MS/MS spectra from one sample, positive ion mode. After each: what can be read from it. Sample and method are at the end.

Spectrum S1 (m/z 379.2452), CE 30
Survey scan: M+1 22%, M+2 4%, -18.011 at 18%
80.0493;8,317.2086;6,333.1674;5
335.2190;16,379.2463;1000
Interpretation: Ion C20H36NaO5+, likely [M+Na]+ of C20H36O5; structure open. Another ion of the same compound would help confirm this. It comes off at 240 s.
Fragment ions: 379.2463 = precursor; 335.2190 = C18H32NaO4+ loss of C2H4O; 317.2086 = C18H30NaO3+ loss of C2H6O2

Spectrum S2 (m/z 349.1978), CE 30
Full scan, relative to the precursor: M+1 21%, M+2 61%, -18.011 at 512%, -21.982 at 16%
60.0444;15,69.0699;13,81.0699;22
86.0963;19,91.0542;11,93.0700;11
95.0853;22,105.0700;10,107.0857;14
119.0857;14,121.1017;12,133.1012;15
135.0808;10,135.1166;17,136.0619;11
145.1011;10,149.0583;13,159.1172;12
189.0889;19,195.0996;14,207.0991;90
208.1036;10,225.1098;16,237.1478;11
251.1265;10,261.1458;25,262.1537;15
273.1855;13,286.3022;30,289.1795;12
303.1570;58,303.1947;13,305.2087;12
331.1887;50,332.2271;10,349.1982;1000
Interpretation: Tentative formulas, best first: C16H25N6O3+ (score 0.68, explains 90%); C16H33N2O2S2+ (score 0.18, explains 78%). Top candidate: [M+H]+ of C16H24N6O3. Under C16H25N6O3+: fragment formulas: 331.1887 C16H23N6O2+, 305.2087 C15H25N6O+, 303.1570 C14H19N6O2+, 261.1458 C12H17N6O+, 225.1098 C8H13N6O2+, 207.0991 C8H11N6O+, 195.0996 C7H11N6O+, 189.0889 C8H9N6+, 159.1172 C12H15+, 145.1011 C11H13+, 136.0619 C5H6N5+, 135.1166 C10H15+, 135.0808 C9H11O+, 133.1012 C10H13+, 121.1017 C9H13+, 119.0857 C9H11+, 107.0857 C8H11+, 105.0700 C8H9+, 95.0853 C7H11+, 93.0700 C7H9+, 91.0542 C7H7+, 86.0963 C5H12N+, 81.0699 C6H9+, 69.0699 C5H9+, 60.0444 C2H6NO+. Neutral losses: CO2 to 305.2087, C2H6O to 303.1570. It comes off at 242 s.

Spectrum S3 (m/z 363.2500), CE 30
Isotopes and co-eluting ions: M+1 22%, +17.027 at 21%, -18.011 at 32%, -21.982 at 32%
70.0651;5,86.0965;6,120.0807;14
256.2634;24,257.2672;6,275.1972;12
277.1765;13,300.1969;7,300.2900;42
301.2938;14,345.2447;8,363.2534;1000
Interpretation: Fragments with one fitting formula: 120.0807 C8H10N+, 86.0965 C5H12N+, 70.0651 C4H8N+. Commonly read as 120.0807 (phenylalanine immonium), though other structures fit. It comes off at 237 s.

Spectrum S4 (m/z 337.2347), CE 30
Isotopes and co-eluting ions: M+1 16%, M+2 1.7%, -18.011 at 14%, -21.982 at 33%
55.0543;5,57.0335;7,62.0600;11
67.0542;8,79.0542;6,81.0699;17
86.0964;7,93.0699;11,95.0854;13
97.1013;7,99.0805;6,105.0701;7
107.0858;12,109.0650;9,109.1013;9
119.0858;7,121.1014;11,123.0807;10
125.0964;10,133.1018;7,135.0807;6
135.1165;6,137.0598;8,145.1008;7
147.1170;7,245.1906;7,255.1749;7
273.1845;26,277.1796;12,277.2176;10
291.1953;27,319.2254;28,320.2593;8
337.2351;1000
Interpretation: Neutral losses: H2O to 319.2254. Fragments with one fitting formula: 135.1165 C10H15+, 135.0807 C9H11O+, 133.1018 C10H13+, 125.0964 C8H13O+, 123.0807 C8H11O+, 121.1014 C9H13+, 119.0858 C9H11+, 109.1013 C8H13+, 109.0650 C7H9O+, 107.0858 C8H11+, 105.0701 C8H9+, 99.0805 C6H11O+, 97.1013 C7H13+, 95.0854 C7H11+, 93.0699 C7H9+, 86.0964 C5H12N+, 81.0699 C6H9+, 79.0542 C6H7+, 67.0542 C5H7+, 62.0600 C2H8NO+, 57.0335 C3H5O+, 55.0543 C4H7+. Commonly read as 86.0964 (leucine or isoleucine immonium), though other structures fit. It comes off at 242 s.

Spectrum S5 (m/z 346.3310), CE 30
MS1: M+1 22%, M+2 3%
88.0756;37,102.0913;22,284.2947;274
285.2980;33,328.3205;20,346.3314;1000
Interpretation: Tentatively 2-[2-(2-hydroxyethoxy)ethyl-tetradecylamino]ethanol, CCCCCCCCCCCCCCN(CCO)CCOCCO or a related isomer (C20H43NO3, [M+H]+). It comes off at 242 s.
Candidates for C20H43NO3 [M+H]+, with the chance of each: 2-[2-(2-hydroxyethoxy)ethyl-tetradecylamino]ethanol, CCCCCCCCCCCCCCN(CCO)CCOCCO (54%); other (46%)
Fragment ions: 346.3314 = precursor; 328.3205 = C20H42NO2+ loss of H2O; 284.2947 = C18H38NO+ loss of C2H6O2; 102.0913 = C5H12NO+; 88.0756 = C4H10NO+

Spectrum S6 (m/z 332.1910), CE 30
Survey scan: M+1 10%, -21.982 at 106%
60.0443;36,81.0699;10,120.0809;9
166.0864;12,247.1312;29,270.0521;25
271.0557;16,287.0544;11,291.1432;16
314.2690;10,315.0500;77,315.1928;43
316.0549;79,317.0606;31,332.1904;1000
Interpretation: Fragments with one fitting formula: 120.0809 C8H10N+, 81.0699 C6H9+, 60.0443 C2H6NO+. It comes off at 241 s.

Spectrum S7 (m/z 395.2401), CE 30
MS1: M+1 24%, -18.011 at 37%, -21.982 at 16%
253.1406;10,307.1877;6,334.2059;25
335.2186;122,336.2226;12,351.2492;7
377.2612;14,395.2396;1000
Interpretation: Ion formula probably C20H36NaO6+. It comes off at 239 s.
Fragment ions: 395.2396 = precursor; 351.2492 = C19H36NaO4+ loss of CO2; 335.2186 = C18H32NaO4+ loss of C2H4O2; 307.1877 = C16H28NaO4+ loss of C4H8O2; 253.1406 = C12H22NaO4+

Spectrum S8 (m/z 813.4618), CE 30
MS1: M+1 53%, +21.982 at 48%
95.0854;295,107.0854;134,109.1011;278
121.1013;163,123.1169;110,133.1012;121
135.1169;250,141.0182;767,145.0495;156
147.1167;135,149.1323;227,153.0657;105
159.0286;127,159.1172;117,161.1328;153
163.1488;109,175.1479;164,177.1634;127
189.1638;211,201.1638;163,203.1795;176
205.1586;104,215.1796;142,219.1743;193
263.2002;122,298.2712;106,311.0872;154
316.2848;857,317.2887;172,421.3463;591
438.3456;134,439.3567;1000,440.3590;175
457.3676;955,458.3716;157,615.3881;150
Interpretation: Tentatively Kudzusaponin SA1, CC1(C)CC2C3=CCC4C5(C)CCC(OC6OC(C(=O)O)C(O)C(O)C6OC6OC(CO)C(O)C(O)C6O)C(C)(CO)C5CCC4(C)C3(C)CCC2(C)C(O)C1O or a related isomer (C42H68O15, [M+H]+). It comes off at 239 s.
Candidates for C42H68O15 [M+H]+, with the chance of each: Kudzusaponin SA1, CC1(C)CC2C3=CCC4C5(C)CCC(OC6OC(C(=O)O)C(O)C(O)C6OC6OC(CO)C(O)C(O)C6O)C(C)(CO)C5CCC4(C)C3(C)CCC2(C)C(O)C1O (16%); other (84%)
Fragment ions: 615.3881 = C36H55O8+; 457.3676 = C30H49O3+; 439.3567 = C30H47O2+; 421.3463 = C30H45O+; 263.2002 = C17H27O2+; 219.1743 = C15H23O+; 215.1796 = C16H23+; 205.1586 = C14H21O+; 203.1795 = C15H23+; 201.1638 = C15H21+; 189.1638 = C14H21+; 177.1634 = C13H21+; 175.1479 = C13H19+; 163.1488 = C12H19+; 161.1328 = C12H17+; 159.1172 = C12H15+; 159.0286 = C6H7O5+; 149.1323 = C11H17+; 147.1167 = C11H15+; 145.0495 = C6H9O4+; 141.0182 = C6H5O4+; 135.1169 = C10H15+; 133.1012 = C10H13+; 123.1169 = C9H15+; 121.1013 = C9H13+; 109.1011 = C8H13+; 107.0854 = C8H11+; 95.0854 = C7H11+

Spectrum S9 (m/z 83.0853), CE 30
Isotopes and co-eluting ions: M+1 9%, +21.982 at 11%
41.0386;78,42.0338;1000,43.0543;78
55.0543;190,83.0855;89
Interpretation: Composition C6H11+; not identified further. Some main peaks are unassigned, so the spectrum may be mixed. It comes off at 243 s.

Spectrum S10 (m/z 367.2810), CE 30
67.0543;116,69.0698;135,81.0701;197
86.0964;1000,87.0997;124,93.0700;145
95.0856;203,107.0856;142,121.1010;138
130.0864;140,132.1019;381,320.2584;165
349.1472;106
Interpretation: Fragments with one fitting formula: 132.1019 C6H14NO2+, 130.0864 C6H12NO2+, 121.1010 C9H13+, 107.0856 C8H11+, 95.0856 C7H11+, 93.0700 C7H9+, 86.0964 C5H12N+, 81.0701 C6H9+, 69.0698 C5H9+, 67.0543 C5H7+. Commonly read as 86.0964 (leucine or isoleucine immonium), though other structures fit. The spectrum may be mixed. It comes off at 243 s.

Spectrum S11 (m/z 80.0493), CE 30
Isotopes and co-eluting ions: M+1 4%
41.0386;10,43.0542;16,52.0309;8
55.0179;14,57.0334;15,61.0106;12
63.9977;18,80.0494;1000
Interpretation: Ion formula probably C5H6N+. It comes off at 242 s.

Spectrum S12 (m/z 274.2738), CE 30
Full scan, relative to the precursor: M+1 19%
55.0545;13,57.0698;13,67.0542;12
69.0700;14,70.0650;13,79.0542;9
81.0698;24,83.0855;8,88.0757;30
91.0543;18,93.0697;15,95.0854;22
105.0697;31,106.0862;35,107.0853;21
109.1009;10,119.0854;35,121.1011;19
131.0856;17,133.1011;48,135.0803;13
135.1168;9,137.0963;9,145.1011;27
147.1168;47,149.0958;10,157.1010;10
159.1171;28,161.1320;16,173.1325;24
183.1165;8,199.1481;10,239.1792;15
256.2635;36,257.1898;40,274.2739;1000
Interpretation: Composition C16H36NO2+; not identified further. It comes off at 240 s.

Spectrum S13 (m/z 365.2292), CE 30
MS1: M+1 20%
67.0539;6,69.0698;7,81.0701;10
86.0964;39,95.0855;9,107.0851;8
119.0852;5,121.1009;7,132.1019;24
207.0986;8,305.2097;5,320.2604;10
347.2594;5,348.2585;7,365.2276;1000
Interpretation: Fragments with one fitting formula: 132.1019 C6H14NO2+, 121.1009 C9H13+, 119.0852 C9H11+, 107.0851 C8H11+, 95.0855 C7H11+, 86.0964 C5H12N+, 81.0701 C6H9+, 69.0698 C5H9+, 67.0539 C5H7+. Commonly read as 86.0964 (leucine or isoleucine immonium), though other structures fit. It comes off at 240 s.

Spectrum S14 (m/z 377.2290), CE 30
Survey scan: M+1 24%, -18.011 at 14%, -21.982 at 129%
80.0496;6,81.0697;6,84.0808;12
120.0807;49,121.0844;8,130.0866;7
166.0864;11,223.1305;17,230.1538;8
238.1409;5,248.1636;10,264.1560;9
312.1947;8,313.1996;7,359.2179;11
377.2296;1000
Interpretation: Neutral losses: H2O to 359.2179. Fragments with one fitting formula: 130.0866 C6H12NO2+, 120.0807 C8H10N+, 84.0808 C5H10N+, 81.0697 C6H9+, 80.0496 C5H6N+. Commonly read as 120.0807 (phenylalanine immonium), 84.0808 (lysine or pipecolate immonium), though other structures fit. It comes off at 243 s.

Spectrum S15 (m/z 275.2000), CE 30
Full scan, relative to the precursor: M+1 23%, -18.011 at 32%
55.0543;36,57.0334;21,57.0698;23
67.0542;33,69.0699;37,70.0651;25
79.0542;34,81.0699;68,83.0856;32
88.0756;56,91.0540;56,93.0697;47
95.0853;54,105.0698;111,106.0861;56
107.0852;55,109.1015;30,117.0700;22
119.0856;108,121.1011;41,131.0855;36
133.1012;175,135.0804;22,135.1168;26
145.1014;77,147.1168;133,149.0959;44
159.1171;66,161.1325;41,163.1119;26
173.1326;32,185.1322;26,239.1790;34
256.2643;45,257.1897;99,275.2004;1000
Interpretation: Neutral losses: H2O to 257.1897, 2 H2O to 239.1790. Fragments with one fitting formula: 173.1326 C13H17+, 163.1119 C11H15O+, 161.1325 C12H17+, 159.1171 C12H15+, 147.1168 C11H15+, 145.1014 C11H13+, 135.1168 C10H15+, 135.0804 C9H11O+, 133.1012 C10H13+, 131.0855 C10H11+, 121.1011 C9H13+, 119.0856 C9H11+, 117.0700 C9H9+, 109.1015 C8H13+, 107.0852 C8H11+, 105.0698 C8H9+, 95.0853 C7H11+, 93.0697 C7H9+, 91.0540 C7H7+, 83.0856 C6H11+, 81.0699 C6H9+, 79.0542 C6H7+, 70.0651 C4H8N+, 69.0699 C5H9+, 67.0542 C5H7+, 57.0698 C4H9+, 57.0334 C3H5O+, 55.0543 C4H7+. Commonly read as 91.0540 (benzyl or tropylium), though other structures fit. It comes off at 243 s.

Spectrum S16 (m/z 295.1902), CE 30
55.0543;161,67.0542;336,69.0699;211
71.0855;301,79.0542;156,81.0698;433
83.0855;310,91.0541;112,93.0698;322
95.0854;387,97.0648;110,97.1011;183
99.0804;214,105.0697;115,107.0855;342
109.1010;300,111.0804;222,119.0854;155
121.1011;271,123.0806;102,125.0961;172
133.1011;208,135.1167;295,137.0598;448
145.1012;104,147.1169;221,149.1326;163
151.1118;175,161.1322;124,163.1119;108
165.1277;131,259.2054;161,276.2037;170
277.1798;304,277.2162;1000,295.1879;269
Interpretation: Composition C17H27O4+; not identified further. The spectrum may be mixed. It comes off at 239 s.
Fragment ions: 295.1879 = precursor; 277.1798 = C17H25O3+ loss of H2O; 165.1277 = C11H17O+; 163.1119 = C11H15O+; 161.1322 = C12H17+; 151.1118 = C10H15O+; 149.1326 = C11H17+; 147.1169 = C11H15+; 145.1012 = C11H13+; 137.0598 = C8H9O2+; 135.1167 = C10H15+; 133.1011 = C10H13+; 125.0961 = C8H13O+; 123.0806 = C8H11O+; 121.1011 = C9H13+; 119.0854 = C9H11+; 111.0804 = C7H11O+; 109.1010 = C8H13+; 107.0855 = C8H11+; 105.0697 = C8H9+; 99.0804 = C6H11O+; 97.1011 = C7H13+; 97.0648 = C6H9O+; 95.0854 = C7H11+; 93.0698 = C7H9+; 91.0541 = C7H7+; 83.0855 = C6H11+; 81.0698 = C6H9+; 79.0542 = C6H7+; 71.0855 = C5H11+; 69.0699 = C5H9+; 67.0542 = C5H7+; 55.0543 = C4H7+

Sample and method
Organism: Medicago sativa (alfalfa silage)
Acquired on: Thermo Orbitrap Exploris 120
Study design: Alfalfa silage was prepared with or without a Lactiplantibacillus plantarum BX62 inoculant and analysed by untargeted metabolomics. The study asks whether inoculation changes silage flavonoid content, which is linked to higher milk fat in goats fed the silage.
Sample metadata: material: alfalfa silage; treatment: no inoculation (water spray control); method: positive mode; factor: No inoculation; sample source: CK Silage
Study: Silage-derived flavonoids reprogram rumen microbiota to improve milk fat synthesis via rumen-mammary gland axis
